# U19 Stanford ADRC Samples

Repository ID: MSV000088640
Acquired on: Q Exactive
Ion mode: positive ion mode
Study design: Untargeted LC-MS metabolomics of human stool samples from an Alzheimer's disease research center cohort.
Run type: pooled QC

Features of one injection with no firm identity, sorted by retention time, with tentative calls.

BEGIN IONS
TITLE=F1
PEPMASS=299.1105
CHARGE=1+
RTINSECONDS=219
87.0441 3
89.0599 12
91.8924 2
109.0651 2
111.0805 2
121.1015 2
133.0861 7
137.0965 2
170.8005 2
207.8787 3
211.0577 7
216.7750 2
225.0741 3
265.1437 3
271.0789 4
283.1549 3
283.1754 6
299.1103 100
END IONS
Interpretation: Best ion formula, uncertain: C12H20NaO7+. Estimated probability 0.89.
Chance of each structure for C12H20O7 [M+Na]+: Triethyl citrate, CCOC(=O)CC(O)(CC(=O)OCC)C(=O)OCC 0.30; none of these 0.70
Annotated peaks: m/z 87.0441 C4H7O2+; m/z 89.0599 C4H9O2+; m/z 109.0651 C7H9O+; m/z 111.0805 C7H11O+; m/z 121.1015 C9H13+; m/z 133.0861 C6H13O3+; m/z 137.0965 C9H13O+; m/z 211.0577 C8H12NaO5+ (C4H8O2 lost); m/z 225.0741 C9H14NaO5+ (C3H6O2 lost); m/z 271.0789 C10H16NaO7+ (C2H4 lost); m/z 299.1103 C12H20NaO7+ (precursor)

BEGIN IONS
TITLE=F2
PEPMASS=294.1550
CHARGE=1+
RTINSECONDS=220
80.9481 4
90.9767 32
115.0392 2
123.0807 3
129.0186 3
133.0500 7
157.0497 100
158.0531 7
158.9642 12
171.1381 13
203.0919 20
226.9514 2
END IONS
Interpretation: [M+NH4]+ of C12H20O7, probably Triethyl citrate, CCOC(=O)CC(O)(CC(=O)OCC)C(=O)OCC. Estimated probability 0.88.
Chance of each structure for C12H20O7 [M+NH4]+: Triethyl citrate, CCOC(=O)CC(O)(CC(=O)OCC)C(=O)OCC 0.88; none of these 0.12
Annotated peaks: m/z 133.0500 C5H9O4+; m/z 157.0497 C7H9O4+; m/z 171.1381 C10H19O2+; m/z 203.0919 C9H15O5+ (C3H9NO2 lost)

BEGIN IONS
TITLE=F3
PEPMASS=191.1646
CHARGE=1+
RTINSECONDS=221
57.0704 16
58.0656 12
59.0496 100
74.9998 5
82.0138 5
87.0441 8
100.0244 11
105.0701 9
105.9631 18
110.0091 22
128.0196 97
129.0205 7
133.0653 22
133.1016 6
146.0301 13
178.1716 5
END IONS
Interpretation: C10H23O3+; most likely C10H22O3 as [M+H]+. No structure assigned. Much of the strong signal is not assigned to this ion.

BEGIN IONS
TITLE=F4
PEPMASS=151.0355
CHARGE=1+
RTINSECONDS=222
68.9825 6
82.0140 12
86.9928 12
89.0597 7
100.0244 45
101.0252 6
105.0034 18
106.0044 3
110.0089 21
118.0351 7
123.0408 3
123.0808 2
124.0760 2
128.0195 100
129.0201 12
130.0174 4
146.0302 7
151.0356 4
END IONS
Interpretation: Reads as magnesium adduct ion (MgC5H7N2O2+). Estimated probability 0.79.

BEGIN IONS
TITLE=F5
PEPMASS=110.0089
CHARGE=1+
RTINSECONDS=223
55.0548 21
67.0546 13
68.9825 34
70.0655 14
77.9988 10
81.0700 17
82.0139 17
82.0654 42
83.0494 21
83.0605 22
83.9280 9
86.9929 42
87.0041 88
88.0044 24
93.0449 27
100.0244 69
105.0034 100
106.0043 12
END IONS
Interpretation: Reads as magnesium adduct ion (MgC3H4NO2+). Estimated probability 0.96.

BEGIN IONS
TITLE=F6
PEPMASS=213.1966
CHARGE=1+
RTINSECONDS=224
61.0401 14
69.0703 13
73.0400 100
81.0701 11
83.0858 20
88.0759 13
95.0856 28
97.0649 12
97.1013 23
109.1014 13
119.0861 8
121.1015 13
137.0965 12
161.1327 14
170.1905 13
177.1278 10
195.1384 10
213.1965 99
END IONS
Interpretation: C12H25N2O+; most likely C12H24N2O as [M+H]+. No structure assigned. Estimated probability 0.83.
Annotated peaks: m/z 69.0703 C5H9+; m/z 73.0400 C2H5N2O+; m/z 81.0701 C6H9+; m/z 83.0858 C6H11+; m/z 88.0759 C4H10NO+; m/z 95.0856 C7H11+; m/z 97.0649 C6H9O+; m/z 97.1013 C7H13+; m/z 109.1014 C8H13+; m/z 121.1015 C9H13+ (C3H12N2O lost); m/z 170.1905 C11H24N+ (HNCO lost); m/z 213.1965 C12H25N2O+ (precursor)

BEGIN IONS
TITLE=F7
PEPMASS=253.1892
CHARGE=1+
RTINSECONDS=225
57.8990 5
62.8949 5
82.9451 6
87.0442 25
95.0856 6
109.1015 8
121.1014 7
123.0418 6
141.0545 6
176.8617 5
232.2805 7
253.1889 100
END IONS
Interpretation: Fragments with one fitting formula: 95.0856 C7H11+, 87.0442 C4H7O2+. No formula scored well. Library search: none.

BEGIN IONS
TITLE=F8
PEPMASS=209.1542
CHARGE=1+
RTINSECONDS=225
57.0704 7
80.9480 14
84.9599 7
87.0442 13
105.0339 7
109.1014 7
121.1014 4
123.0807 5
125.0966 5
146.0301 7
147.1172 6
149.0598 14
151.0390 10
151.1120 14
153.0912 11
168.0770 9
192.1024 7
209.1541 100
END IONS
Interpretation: Best ion formula, uncertain: C13H21O2+. Estimated probability 0.77.
Chance of each structure for C13H20O2 [M+H]+: CC(=O)C=CC12OC1(C)CCCC2(C)C 0.10; none of these 0.90
Annotated peaks: m/z 57.0704 C4H9+; m/z 87.0442 C4H7O2+; m/z 105.0339 C7H5O+; m/z 109.1014 C8H13+; m/z 121.1014 C9H13+ (C4H8O2 lost); m/z 123.0807 C8H11O+ (C5H10O lost); m/z 125.0966 C8H13O+ (C5H8O lost); m/z 147.1172 C11H15+ (C2H6O2 lost); m/z 151.1120 C10H15O+ (C3H6O lost); m/z 153.0912 C9H13O2+ (C4H8 lost); m/z 209.1541 C13H21O2+ (precursor)

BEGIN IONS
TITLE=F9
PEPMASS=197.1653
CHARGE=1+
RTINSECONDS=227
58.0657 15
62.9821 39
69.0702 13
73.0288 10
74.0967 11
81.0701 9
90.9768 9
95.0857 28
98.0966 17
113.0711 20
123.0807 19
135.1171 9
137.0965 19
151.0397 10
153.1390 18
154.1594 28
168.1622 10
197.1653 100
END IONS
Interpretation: Losses from the precursor: HNCO to 154.1594. Fragments with one fitting formula: 154.1594 C10H20N+, 153.1390 C9H17N2+, 137.0965 C9H13O+, 135.1171 C10H15+, 123.0807 C8H11O+, 113.0711 C5H9N2O+, 98.0966 C6H12N+, 95.0857 C7H11+, 81.0701 C6H9+, 74.0967 C4H12N+, 69.0702 C5H9+, 58.0657 C3H8N+. No formula scored well. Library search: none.

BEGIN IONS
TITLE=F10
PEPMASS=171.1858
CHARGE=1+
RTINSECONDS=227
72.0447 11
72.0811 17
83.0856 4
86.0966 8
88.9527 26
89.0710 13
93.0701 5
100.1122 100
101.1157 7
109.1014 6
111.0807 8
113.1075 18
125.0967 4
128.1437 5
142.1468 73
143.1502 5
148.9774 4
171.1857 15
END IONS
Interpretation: C10H23N2+; most likely C10H22N2 as [M+H]+. No structure assigned. Estimated probability 0.87.
Chance of each structure for C10H22N2 [M+H]+: N,N,N',N'-tetraethylethene-1,2-diamine, CCN(C=CN(CC)CC)CC 0.17; none of these 0.83
Annotated peaks: m/z 72.0811 C4H10N+ (C6H13N lost); m/z 83.0856 C6H11+ (C4H12N2 lost); m/z 86.0966 C5H12N+ (C5H11N lost); m/z 93.0701 C7H9+ (C3H14N2 lost); m/z 100.1122 C6H14N+ (C4H9N lost); m/z 113.1075 C6H13N2+ (C4H10 lost); m/z 128.1437 C8H18N+ (C2H5N lost); m/z 171.1857 C10H23N2+ (precursor)

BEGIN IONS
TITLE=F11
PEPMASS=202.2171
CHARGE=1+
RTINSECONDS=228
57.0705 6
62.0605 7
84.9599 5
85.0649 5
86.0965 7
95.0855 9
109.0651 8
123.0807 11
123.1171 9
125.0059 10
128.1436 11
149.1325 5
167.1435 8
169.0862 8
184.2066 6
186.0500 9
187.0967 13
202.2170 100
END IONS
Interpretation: Best ion formula, uncertain: C12H28NO+.

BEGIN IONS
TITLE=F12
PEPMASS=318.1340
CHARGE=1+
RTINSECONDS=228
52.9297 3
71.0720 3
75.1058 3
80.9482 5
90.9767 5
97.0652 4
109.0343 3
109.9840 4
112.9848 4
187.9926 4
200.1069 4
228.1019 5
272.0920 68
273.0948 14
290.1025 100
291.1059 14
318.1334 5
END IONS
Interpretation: Best ion formula, uncertain: C17H20NO5+. Another ion of the same compound would help confirm this. Estimated probability 0.66.
Annotated peaks: m/z 228.1019 C14H14NO2+ (C3H6O3 lost); m/z 272.0920 C15H14NO4+ (C2H6O lost); m/z 290.1025 C15H16NO5+ (C2H4 lost); m/z 318.1334 C17H20NO5+ (precursor)

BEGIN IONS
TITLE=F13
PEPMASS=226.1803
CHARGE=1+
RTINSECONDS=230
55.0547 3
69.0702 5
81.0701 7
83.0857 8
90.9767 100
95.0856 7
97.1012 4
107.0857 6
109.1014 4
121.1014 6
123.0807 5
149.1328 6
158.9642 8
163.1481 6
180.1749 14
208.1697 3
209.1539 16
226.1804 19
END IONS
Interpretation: Best ion formula, uncertain: C13H24NO2+. Much of the strong signal is not assigned to this ion.

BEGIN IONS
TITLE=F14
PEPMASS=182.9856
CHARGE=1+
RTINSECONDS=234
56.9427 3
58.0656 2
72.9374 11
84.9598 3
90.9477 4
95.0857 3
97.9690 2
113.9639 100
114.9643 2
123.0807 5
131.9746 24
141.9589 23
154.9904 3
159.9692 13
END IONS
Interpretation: Reads as inorganic or metal-containing ion. Estimated probability 0.80.

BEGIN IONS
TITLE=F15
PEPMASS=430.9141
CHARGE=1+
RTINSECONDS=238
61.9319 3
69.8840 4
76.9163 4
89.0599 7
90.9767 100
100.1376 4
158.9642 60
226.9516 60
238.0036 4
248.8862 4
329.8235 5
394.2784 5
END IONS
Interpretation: Reads as salt cluster ion (C6H6O12Na7+). Estimated probability 0.84.

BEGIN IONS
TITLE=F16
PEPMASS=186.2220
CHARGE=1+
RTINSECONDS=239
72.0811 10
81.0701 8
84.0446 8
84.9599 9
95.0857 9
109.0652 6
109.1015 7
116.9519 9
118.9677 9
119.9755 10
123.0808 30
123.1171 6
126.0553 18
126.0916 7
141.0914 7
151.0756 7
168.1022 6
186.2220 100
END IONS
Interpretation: Best ion formula, uncertain: C12H28N+. The call may need more than this one scan.

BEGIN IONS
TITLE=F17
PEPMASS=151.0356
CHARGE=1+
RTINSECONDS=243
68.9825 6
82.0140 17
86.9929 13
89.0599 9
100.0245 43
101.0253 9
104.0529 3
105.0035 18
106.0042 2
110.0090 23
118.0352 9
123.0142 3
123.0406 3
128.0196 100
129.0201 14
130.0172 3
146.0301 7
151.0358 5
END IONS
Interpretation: Reads as magnesium adduct ion (MgC5H7N2O2+). Estimated probability 0.79.

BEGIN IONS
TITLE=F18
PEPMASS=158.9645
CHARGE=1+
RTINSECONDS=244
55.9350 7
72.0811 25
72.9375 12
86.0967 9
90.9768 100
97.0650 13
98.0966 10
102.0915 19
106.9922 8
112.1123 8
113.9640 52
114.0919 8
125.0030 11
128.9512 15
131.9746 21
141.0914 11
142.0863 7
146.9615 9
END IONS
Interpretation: Reads as inorganic or metal-containing ion. This scan alone may not settle the call. Estimated probability 0.78.

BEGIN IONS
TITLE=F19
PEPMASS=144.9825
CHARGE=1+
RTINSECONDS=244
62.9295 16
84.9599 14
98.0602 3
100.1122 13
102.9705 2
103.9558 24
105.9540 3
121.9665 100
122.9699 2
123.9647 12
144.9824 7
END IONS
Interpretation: Reads as inorganic or metal-containing ion. Estimated probability 0.80.

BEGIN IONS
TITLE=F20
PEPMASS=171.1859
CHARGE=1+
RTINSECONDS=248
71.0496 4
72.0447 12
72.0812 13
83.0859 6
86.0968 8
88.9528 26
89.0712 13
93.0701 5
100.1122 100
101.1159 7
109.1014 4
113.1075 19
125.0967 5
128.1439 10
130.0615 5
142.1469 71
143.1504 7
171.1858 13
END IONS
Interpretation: C10H23N2+; most likely C10H22N2 as [M+H]+. No structure assigned. Estimated probability 0.87.
Chance of each structure for C10H22N2 [M+H]+: N,N,N',N'-tetraethylethene-1,2-diamine, CCN(C=CN(CC)CC)CC 0.17; none of these 0.83
Annotated peaks: m/z 72.0812 C4H10N+ (C6H13N lost); m/z 83.0859 C6H11+ (C4H12N2 lost); m/z 86.0968 C5H12N+ (C5H11N lost); m/z 93.0701 C7H9+ (C3H14N2 lost); m/z 100.1122 C6H14N+ (C4H9N lost); m/z 113.1075 C6H13N2+ (C4H10 lost); m/z 128.1439 C8H18N+ (C2H5N lost); m/z 171.1858 C10H23N2+ (precursor)

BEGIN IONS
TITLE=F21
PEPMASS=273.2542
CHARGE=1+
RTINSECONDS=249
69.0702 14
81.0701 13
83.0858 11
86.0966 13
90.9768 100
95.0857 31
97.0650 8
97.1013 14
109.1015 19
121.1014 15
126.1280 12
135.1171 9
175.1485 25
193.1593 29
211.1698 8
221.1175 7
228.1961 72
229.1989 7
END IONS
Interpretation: Losses from the precursor: C2H7N to 228.1961. Fragments with one fitting formula: 126.1280 C8H16N+, 109.1015 C8H13+, 97.1013 C7H13+, 95.0857 C7H11+, 86.0966 C5H12N+, 83.0858 C6H11+, 81.0701 C6H9+, 69.0702 C5H9+. No formula scored well. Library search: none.

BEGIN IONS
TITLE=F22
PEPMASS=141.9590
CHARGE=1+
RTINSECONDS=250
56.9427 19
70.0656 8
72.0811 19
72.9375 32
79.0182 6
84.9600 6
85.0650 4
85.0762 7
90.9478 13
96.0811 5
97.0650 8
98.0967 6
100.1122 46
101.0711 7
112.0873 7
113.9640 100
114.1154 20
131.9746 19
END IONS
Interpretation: Reads as inorganic or metal-containing ion. This scan alone may not settle the call. Estimated probability 0.78.

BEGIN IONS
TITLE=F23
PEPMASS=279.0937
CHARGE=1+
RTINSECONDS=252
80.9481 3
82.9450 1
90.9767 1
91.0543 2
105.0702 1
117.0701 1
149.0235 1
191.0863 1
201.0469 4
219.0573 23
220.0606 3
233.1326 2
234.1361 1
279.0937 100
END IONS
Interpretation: Best ion formula, uncertain: C18H16OP+.

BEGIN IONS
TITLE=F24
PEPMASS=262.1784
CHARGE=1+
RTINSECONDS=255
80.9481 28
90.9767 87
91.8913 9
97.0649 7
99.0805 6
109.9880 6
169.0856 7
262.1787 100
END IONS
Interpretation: Reads as inorganic or metal-containing ion. Estimated probability 0.80.

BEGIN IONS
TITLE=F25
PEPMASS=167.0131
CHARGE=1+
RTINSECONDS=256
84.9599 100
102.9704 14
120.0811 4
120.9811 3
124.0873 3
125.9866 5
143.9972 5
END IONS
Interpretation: Reads as inorganic or metal-containing ion. Estimated probability 0.80.
